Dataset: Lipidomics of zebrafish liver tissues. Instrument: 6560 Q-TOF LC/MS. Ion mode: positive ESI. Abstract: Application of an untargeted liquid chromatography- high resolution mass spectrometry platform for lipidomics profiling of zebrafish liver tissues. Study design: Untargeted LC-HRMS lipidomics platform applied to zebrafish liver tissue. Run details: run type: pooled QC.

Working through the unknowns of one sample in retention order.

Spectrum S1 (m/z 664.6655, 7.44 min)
664.6571 20 [C43H86NO3+ precursor]
647.6517 160
646.6490 1000 [C43H84NO2+ loss of H2O]
629.7275 12
629.6317 21
628.6417 36
617.6384 17
609.3920 44
608.3923 242
601.4521 17
552.3342 71
551.3273 48
525.8851 36
496.2671 17
495.2630 67
440.2091 34
429.6844 12
383.1490 11
382.4000 18
328.0734 33
296.2891 49
279.2866 23
278.2849 195 [C19H36N+]
268.2595 48
264.2674 129 [C18H34N+]
264.0730 40
171.1331 49
-> C43H86NO3+; most likely C43H85NO3 as [M+H]+. No structure assigned. This scan alone may not settle the call. Estimated probability 0.93.

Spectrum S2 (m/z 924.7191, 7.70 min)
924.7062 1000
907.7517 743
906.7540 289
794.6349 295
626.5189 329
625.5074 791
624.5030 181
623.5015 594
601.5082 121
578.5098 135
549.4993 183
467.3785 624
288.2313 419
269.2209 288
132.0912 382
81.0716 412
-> Tentative composition C61H95O6+. The selected precursor is its M+1 isotope peak.

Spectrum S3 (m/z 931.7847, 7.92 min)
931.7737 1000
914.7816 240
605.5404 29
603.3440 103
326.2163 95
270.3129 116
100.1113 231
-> Tentative composition C61H103O6+. This ion alone may not settle the call.

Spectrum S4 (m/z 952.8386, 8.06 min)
952.8347 1000 [C61H110NO6+ precursor]
936.8119 61
935.8071 146 [C61H107O6+ loss of NH3]
934.8969 117
653.5452 90 [C43H73O4+]
651.5356 143 [C43H71O4+]
633.5798 107 [C41H77O4+]
623.5071 60 [C37H69NO6+•]
607.8444 28
607.5607 249
605.5523 115
597.4860 107 [C39H65O4+]
395.3539 47
314.2568 91
299.1567 24
241.1607 97
201.1685 86
161.1313 113 [C12H17+]
159.1200 60
121.1037 59
117.0695 60 [C9H9+]
-> Ion formula C61H110NO6+; adduct and structure open. Class: Glycerolipids. Estimated probability 1.00.

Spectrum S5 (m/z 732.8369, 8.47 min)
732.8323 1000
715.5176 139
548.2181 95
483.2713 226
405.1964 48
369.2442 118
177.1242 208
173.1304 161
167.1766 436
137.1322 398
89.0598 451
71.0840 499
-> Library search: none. No confident formula. Fragments with one fitting formula: 137.1322 C10H17+, 89.0598 C4H9O2+.

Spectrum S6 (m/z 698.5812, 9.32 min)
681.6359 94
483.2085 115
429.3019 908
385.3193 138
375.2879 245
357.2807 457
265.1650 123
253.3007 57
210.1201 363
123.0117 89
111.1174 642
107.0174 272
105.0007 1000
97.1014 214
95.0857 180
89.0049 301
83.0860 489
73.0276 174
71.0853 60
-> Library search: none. No confident formula. Fragments with one fitting formula: 111.1174 C8H15+, 97.1014 C7H13+, 95.0857 C7H11+, 83.0860 C6H11+, 73.0276 C3H5O2+, 71.0853 C5H11+.

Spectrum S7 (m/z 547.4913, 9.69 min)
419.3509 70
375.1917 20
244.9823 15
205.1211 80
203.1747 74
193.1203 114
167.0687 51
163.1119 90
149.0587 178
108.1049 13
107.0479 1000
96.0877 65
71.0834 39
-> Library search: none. Ranked ion formulas (unconfirmed): C32H68O4P+, score 0.23. Fragments with one fitting formula: 163.1119 C11H15O+.

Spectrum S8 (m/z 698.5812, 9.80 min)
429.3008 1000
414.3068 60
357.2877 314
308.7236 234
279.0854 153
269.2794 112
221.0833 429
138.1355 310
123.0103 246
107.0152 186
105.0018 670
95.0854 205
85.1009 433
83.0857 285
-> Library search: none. No confident formula. Fragments with one fitting formula: 95.0854 C7H11+, 85.1009 C6H13+, 83.0857 C6H11+.

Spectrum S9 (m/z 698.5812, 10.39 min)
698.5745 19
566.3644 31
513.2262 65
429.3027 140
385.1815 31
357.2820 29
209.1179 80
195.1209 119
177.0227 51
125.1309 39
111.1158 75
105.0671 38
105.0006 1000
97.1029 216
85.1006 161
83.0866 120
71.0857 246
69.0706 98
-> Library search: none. No confident formula. Fragments with one fitting formula: 111.1158 C8H15+, 85.1006 C6H13+, 71.0857 C5H11+, 69.0706 C5H9+.

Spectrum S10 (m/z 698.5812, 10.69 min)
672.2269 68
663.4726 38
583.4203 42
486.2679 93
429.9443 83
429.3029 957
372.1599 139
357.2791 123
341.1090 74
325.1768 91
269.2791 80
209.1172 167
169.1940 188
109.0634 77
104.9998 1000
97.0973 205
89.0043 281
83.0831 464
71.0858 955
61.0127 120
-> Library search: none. No confident formula. Fragments with one fitting formula: 169.1940 C12H25+, 71.0858 C5H11+.

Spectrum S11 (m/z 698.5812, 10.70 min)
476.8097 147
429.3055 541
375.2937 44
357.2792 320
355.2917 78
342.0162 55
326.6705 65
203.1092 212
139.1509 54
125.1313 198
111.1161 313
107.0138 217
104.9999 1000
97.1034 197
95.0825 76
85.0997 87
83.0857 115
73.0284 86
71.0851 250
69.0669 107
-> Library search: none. No confident formula. Fragments with one fitting formula: 125.1313 C9H17+, 111.1161 C8H15+, 83.0857 C6H11+, 73.0284 C3H5O2+, 71.0851 C5H11+.

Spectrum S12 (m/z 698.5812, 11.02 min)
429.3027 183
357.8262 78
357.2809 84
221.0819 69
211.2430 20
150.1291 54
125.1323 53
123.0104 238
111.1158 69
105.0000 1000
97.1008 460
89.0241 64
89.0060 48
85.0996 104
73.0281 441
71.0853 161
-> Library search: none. No confident formula. Fragments with one fitting formula: 125.1323 C9H17+, 111.1158 C8H15+, 97.1008 C7H13+, 89.0241 C3H5O3+, 73.0281 C3H5O2+, 71.0853 C5H11+.

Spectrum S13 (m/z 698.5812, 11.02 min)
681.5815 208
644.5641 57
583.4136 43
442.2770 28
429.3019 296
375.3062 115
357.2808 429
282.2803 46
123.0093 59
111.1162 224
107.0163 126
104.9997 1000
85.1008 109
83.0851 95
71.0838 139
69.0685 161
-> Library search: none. No confident formula. Fragments with one fitting formula: 111.1162 C8H15+, 85.1008 C6H13+, 83.0851 C6H11+.

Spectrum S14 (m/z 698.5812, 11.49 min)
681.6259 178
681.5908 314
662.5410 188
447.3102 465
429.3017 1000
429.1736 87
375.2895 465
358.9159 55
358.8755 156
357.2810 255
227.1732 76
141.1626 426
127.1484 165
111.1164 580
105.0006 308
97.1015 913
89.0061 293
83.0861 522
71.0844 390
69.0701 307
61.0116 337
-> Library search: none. Ranked ion formulas (unconfirmed): C41H80NO5S+, score 0.09. Fragments with one fitting formula: 141.1626 C10H21+, 127.1484 C9H19+, 111.1164 C8H15+, 97.1015 C7H13+, 83.0861 C6H11+, 71.0844 C5H11+, 69.0701 C5H9+.

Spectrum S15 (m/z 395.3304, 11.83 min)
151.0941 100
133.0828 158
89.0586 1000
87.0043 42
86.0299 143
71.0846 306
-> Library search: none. No confident formula. Fragments with one fitting formula: 89.0586 C4H9O2+, 71.0846 C5H11+.

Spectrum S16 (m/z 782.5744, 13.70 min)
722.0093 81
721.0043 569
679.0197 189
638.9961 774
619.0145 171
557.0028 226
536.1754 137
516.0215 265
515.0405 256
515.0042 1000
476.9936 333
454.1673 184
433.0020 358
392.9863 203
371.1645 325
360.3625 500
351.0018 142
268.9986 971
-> Tentative composition C42H82NNaO8P+. This ion alone may not settle the call. Much of the strong signal is not assigned to this ion.
